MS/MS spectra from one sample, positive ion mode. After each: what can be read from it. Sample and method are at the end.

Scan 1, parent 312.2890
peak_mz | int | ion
312.2897 | 1.00 | C19H38NO2+ (precursor)
284.2946 | 0.20 | C18H38NO+
102.0547 | 0.20 | C4H8NO2+
Call: Ion formula probably C19H38NO2+. This scan alone may not settle the call. (p = 0.83). RT 11.4 min.

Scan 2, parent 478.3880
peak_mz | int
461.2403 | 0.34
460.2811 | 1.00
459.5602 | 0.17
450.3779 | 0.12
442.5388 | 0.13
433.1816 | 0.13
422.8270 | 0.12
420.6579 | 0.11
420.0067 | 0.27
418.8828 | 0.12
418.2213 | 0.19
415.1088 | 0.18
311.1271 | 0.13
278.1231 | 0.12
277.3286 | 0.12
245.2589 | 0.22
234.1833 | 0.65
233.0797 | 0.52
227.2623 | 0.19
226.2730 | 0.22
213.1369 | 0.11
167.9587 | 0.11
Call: Ion formula probably C29H52NO4+. Much of the strong signal is not assigned to this ion. RT 11.5 min.

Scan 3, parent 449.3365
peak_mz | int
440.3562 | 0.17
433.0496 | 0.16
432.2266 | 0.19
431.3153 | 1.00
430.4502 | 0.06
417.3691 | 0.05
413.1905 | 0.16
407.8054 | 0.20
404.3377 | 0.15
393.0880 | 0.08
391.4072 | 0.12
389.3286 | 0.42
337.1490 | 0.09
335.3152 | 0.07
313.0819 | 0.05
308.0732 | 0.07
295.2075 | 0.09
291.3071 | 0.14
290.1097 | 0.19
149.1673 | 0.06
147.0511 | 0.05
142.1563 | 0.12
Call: Ion formula probably C26H45N2O4+. This scan alone may not settle the call. Much of the strong signal is not assigned to this ion. RT 11.1 min.

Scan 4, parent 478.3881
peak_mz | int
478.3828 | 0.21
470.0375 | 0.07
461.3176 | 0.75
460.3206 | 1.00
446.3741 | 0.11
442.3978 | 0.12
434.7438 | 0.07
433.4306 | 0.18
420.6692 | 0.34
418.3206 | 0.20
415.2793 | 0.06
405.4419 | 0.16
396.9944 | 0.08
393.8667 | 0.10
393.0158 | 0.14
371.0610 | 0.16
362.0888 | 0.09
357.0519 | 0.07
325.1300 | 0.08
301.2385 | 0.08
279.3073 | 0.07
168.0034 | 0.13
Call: Ion formula probably C29H52NO4+. This scan alone may not settle the call. Much of the strong signal is not assigned to this ion. RT 11.8 min.

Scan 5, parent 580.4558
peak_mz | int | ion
580.4561 | 1.00 | C34H62NO6+ (precursor)
562.4455 | 0.04 | C34H60NO5+
534.4512 | 0.02 | C33H60NO4+
524.3860 | 0.14 | 
523.3814 | 0.29 | 
522.3794 | 0.03 | C30H52NO6+
506.3839 | 0.03 | C30H52NO5+
468.3307 | 0.06 | C26H46NO6+
466.3147 | 0.03 | C26H44NO6+
337.2012 | 0.02 | C19H29O5+
271.2823 | 0.06 | 
270.2787 | 0.43 | C17H36NO+
265.1430 | 0.03 | C15H21O4+
Call: Ion formula probably C34H62NO6+. This scan alone may not settle the call. (p = 0.72). RT 12.3 min.

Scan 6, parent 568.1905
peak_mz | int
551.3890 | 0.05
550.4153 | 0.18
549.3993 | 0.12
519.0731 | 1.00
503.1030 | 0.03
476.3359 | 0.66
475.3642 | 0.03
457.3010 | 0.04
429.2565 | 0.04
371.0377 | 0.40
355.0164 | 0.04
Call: Likely siloxane background ion. This scan alone may not settle the call. (p = 0.93). RT 11.1 min.

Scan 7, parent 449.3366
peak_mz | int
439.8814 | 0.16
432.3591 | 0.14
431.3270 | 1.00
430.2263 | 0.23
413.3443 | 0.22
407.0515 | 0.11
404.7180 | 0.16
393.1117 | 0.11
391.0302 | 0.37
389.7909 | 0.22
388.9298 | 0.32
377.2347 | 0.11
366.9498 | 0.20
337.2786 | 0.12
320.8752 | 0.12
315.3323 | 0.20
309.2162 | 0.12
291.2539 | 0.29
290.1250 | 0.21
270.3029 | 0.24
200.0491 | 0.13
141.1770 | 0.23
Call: Ion formula probably C26H45N2O4+. Much of the strong signal is not assigned to this ion. RT 11.7 min.

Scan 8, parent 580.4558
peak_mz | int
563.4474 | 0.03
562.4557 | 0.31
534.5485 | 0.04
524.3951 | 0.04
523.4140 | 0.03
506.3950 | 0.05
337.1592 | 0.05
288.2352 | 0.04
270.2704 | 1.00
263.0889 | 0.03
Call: Ion formula probably C34H62NO6+. This scan alone may not settle the call. Much of the strong signal is not assigned to this ion. RT 12.0 min.

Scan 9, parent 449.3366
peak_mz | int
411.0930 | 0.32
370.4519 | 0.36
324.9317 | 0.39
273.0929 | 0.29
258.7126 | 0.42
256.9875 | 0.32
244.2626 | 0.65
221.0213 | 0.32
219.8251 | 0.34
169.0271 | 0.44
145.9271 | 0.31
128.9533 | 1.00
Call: Ion formula probably C26H45N2O4+. This scan alone may not settle the call. RT 12.4 min.

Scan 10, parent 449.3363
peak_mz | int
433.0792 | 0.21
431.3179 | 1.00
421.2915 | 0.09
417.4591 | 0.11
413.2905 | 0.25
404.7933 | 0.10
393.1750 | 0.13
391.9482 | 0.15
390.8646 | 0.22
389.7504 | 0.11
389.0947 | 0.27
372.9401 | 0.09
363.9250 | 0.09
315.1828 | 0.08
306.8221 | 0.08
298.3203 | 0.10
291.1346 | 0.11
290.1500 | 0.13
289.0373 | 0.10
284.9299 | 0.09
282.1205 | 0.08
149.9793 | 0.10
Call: Ion formula probably C26H45N2O4+. This scan alone may not settle the call. Much of the strong signal is not assigned to this ion. RT 11.9 min.

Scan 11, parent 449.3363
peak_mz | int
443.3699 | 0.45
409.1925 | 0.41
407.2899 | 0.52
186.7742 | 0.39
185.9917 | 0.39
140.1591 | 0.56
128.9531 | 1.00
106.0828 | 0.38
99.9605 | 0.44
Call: Ion formula probably C26H45N2O4+. This scan alone may not settle the call. RT 12.2 min.

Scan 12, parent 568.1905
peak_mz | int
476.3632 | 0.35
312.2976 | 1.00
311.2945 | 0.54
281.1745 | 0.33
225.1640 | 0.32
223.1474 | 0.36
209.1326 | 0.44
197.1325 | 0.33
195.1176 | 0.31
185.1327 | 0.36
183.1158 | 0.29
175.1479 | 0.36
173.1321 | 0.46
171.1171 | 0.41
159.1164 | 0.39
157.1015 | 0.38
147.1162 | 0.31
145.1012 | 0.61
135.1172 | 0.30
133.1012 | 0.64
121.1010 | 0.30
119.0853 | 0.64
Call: Likely siloxane background ion. This scan alone may not settle the call. (p = 0.93). RT 11.1 min.

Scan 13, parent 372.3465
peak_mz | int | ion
372.3465 | 1.00 | C22H46NO3+ (precursor)
311.2939 | 0.05 | C20H39O2+
298.3099 | 0.12 | C19H40NO+
283.2641 | 0.01 | 
270.2788 | 0.12 | C17H36NO+
190.1435 | 0.01 | 
186.0578 | 0.01 | 
129.0909 | 0.17 | C7H13O2+
129.0552 | 0.01 | C6H9O3+
111.0439 | 0.01 | 
106.0860 | 0.02 | C4H12NO2+
101.0594 | 0.08 | C5H9O2+
Call: Ion formula probably C22H46NO3+. This scan alone may not settle the call. (p = 0.77). RT 11.7 min.

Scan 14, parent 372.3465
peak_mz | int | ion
372.3466 | 1.00 | C22H46NO3+ (precursor)
316.3211 | 0.01 | 
270.2789 | 0.24 | C17H36NO+
129.0909 | 0.31 | C7H13O2+
Call: Ion formula probably C22H46NO3+. This scan alone may not settle the call. (p = 0.79). RT 11.9 min.

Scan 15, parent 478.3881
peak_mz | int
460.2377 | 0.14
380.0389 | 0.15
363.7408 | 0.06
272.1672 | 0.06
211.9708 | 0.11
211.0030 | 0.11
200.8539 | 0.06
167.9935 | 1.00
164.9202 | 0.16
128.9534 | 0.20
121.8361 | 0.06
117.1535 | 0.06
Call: Ion formula probably C29H52NO4+. This scan alone may not settle the call. Much of the strong signal is not assigned to this ion. RT 11.8 min.

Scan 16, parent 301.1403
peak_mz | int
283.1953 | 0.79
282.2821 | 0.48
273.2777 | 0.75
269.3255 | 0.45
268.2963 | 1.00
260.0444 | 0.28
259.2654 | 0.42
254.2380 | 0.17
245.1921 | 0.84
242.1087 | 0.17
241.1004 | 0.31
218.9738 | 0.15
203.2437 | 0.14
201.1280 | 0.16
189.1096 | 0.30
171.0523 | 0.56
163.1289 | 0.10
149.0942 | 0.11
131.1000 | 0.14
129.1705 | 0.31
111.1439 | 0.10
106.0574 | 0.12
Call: Composition C16H22NaO4+; not identified further. This scan alone may not settle the call. RT 12.0 min.

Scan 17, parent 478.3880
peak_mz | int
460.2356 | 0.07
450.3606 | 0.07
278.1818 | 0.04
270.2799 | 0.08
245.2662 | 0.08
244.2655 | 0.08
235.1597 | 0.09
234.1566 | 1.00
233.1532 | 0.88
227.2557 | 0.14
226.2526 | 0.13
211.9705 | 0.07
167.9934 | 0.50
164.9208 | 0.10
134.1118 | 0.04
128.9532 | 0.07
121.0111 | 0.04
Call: Ion formula probably C29H52NO4+. This scan alone may not settle the call. RT 11.5 min.

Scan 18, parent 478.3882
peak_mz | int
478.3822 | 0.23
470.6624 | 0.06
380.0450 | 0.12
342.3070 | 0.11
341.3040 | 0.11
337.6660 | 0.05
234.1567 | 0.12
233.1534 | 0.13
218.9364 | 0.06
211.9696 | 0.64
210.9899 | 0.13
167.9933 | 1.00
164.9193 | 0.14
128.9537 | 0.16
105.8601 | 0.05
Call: Ion formula probably C29H52NO4+. This scan alone may not settle the call. Much of the strong signal is not assigned to this ion. RT 11.6 min.

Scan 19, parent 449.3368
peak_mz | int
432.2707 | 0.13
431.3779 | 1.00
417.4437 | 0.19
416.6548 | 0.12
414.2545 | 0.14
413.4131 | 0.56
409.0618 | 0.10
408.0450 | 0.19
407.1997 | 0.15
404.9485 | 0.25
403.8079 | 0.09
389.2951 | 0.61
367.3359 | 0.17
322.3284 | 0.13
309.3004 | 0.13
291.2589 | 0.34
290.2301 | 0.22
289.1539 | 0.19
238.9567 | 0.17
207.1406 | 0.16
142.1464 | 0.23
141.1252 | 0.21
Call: Ion formula probably C26H45N2O4+. This scan alone may not settle the call. Much of the strong signal is not assigned to this ion. RT 11.5 min.

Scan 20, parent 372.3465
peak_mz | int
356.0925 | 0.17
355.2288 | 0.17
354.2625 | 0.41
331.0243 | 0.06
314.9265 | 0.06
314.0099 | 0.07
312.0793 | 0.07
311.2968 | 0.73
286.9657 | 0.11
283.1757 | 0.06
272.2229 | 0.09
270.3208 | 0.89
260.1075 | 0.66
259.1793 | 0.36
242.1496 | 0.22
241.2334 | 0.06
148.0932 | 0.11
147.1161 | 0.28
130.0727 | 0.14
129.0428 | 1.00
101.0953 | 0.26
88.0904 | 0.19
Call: Ion formula probably C22H46NO3+. Much of the strong signal is not assigned to this ion. RT 11.7 min.

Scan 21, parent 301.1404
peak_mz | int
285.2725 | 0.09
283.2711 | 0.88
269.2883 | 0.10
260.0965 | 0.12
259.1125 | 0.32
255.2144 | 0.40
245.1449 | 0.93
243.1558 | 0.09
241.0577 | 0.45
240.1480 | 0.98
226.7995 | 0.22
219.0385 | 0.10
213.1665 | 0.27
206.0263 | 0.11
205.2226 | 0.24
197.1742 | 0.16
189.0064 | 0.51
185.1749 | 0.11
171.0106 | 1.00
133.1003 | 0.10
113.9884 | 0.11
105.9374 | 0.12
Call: Ion formula probably C16H22NaO4+. RT 11.8 min.

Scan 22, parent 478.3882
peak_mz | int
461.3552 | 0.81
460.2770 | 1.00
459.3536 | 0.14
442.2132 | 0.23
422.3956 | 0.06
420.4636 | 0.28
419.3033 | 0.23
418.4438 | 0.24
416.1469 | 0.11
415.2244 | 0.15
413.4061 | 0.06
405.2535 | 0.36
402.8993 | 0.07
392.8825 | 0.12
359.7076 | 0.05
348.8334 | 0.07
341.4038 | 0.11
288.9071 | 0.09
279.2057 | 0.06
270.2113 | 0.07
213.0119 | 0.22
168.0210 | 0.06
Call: Ion formula probably C29H52NO4+. Much of the strong signal is not assigned to this ion. RT 11.7 min.

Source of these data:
Source: Homo sapiens
Study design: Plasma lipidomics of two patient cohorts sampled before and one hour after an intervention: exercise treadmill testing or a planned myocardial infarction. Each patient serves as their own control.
Extract: modified Folch chloroform/methanol
Method: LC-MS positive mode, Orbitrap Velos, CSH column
Material: plasma
Data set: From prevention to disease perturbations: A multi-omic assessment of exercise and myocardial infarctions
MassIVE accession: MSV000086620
